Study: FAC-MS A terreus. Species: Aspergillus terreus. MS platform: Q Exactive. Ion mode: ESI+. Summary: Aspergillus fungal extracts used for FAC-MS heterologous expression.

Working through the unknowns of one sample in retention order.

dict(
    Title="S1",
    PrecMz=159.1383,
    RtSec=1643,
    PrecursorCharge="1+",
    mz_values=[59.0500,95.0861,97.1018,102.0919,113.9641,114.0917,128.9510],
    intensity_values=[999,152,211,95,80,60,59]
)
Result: By mass alone: 114.0917 C6H12NO+, 102.0919 C5H12NO+, 97.1018 C7H13+.

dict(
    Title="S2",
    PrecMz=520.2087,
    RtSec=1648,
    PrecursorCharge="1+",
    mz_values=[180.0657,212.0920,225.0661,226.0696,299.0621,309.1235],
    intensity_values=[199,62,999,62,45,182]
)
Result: Unknown.

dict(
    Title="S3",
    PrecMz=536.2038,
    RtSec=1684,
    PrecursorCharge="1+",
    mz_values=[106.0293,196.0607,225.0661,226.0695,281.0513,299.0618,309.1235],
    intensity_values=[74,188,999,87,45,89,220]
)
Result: No annotation.

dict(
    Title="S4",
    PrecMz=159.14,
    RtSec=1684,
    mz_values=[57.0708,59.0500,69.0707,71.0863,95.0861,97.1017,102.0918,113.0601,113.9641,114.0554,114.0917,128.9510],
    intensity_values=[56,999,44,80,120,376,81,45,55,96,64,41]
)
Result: By mass alone: 97.1017 C7H13+.

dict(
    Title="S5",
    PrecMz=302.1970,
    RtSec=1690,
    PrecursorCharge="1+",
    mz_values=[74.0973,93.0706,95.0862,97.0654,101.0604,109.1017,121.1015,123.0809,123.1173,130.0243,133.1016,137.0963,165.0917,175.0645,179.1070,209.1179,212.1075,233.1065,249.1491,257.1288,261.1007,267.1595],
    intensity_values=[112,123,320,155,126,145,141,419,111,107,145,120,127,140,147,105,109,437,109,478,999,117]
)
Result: By mass alone: 123.0809 C8H11O+, 97.0654 C6H9O+, 95.0862 C7H11+.

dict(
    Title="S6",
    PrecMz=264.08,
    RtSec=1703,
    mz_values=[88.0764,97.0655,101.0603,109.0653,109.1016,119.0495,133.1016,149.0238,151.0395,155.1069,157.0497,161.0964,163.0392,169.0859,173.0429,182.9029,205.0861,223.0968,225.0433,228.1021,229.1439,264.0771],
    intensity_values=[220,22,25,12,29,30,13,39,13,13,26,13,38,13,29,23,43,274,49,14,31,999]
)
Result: By mass alone: 109.1016 C8H13+.

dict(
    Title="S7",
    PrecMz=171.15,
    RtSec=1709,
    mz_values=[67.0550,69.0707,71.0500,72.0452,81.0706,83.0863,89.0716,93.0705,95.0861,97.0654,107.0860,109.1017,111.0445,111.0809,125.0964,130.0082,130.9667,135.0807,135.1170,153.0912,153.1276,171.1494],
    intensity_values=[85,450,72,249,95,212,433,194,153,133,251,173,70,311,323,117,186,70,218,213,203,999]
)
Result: By mass alone: 125.0964 C8H13O+, 111.0809 C7H11O+, 109.1017 C8H13+.

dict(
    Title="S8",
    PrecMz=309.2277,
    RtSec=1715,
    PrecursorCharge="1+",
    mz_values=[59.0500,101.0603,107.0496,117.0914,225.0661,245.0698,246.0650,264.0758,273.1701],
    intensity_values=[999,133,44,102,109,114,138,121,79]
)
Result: By mass alone: 117.0914 C6H13O2+, 101.0603 C5H9O2+.

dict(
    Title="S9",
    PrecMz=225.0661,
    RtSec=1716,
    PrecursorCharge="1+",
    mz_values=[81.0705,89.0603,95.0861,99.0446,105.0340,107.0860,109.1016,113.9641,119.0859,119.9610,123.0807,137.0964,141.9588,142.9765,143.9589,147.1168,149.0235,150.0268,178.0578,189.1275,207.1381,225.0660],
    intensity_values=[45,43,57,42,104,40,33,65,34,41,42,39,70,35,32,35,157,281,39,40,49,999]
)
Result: By mass alone: 99.0446 C5H7O2+, 95.0861 C7H11+, 89.0603 C4H9O2+. Often a marker: 89.0603 (polyethylene glycol unit); isomers are possible.

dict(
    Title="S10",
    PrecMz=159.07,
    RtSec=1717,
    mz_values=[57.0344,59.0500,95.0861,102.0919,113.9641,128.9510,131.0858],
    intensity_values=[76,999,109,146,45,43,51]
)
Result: By mass alone: 95.0861 C7H11+.

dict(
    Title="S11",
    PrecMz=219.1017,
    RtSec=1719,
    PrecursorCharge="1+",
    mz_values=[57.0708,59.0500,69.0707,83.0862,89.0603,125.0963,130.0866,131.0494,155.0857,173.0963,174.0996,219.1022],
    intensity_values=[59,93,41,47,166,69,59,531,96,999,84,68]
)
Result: By mass alone: 155.0857 C12H11+, 125.0963 C8H13O+, 89.0603 C4H9O2+. Often a marker: 89.0603 (polyethylene glycol unit); isomers are possible.

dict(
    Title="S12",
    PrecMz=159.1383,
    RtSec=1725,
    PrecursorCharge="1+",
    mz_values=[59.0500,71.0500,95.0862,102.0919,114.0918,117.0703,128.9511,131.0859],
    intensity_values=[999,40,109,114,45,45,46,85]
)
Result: By mass alone: 102.0919 C5H12NO+.

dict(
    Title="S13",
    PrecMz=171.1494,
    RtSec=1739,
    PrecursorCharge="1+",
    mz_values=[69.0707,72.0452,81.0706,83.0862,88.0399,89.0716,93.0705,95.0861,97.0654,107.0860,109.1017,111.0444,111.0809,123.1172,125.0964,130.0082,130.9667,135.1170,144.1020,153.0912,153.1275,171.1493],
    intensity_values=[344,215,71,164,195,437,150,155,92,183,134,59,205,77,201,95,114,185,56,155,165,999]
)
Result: By mass alone: 125.0964 C8H13O+, 111.0809 C7H11O+, 89.0716 C3H9N2O+.

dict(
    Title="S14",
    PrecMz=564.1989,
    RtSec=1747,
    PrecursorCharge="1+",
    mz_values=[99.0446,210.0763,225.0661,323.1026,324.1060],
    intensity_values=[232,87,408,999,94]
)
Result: By mass alone: 99.0446 C5H7O2+.

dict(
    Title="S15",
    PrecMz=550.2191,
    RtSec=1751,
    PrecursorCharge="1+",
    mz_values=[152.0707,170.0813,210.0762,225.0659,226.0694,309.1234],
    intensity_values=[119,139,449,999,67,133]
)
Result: By mass alone: 170.0813 C8H12NO3+, 152.0707 C8H10NO2+.

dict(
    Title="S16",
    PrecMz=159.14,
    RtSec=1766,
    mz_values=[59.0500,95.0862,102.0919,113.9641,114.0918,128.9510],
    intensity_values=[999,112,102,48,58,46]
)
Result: Unknown.

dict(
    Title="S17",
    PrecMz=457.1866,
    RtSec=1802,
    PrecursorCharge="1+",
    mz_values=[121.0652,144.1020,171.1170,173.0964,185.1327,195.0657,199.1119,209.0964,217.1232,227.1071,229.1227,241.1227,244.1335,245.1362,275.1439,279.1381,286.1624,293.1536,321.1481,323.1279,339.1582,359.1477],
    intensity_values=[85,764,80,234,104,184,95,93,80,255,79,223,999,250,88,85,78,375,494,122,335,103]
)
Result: Likely calcium adduct ion: CaC16H35NO11+.

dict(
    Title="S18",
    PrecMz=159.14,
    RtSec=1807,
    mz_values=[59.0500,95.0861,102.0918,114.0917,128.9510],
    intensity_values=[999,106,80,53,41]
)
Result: Unassigned.

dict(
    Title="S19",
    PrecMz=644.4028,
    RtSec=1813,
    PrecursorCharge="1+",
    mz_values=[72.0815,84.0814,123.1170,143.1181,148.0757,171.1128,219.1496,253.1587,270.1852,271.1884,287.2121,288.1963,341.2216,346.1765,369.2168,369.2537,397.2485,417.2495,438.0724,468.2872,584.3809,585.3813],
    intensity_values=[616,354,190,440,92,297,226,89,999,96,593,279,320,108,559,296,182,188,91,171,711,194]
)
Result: By mass alone: 171.1128 C8H15N2O2+, 143.1181 C7H15N2O+, 123.1170 C9H15+.

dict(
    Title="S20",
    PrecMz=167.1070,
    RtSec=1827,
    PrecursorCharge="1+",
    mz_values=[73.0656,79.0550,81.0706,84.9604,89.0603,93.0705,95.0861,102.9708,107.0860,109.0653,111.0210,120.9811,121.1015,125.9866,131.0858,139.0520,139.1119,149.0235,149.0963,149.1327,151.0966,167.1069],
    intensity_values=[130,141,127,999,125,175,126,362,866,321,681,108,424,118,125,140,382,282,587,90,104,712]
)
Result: By mass alone: 149.0963 C10H13O+, 121.1015 C9H13+, 107.0860 C8H11+.

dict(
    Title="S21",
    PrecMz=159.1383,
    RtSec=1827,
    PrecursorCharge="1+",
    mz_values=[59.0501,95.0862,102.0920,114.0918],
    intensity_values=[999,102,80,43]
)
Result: By mass alone: 102.0920 C5H12NO+.

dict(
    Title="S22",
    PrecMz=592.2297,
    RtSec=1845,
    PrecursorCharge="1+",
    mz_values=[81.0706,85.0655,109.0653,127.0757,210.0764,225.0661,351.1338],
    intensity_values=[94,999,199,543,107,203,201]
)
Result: By mass alone: 127.0757 C7H11O2+, 109.0653 C7H9O+.
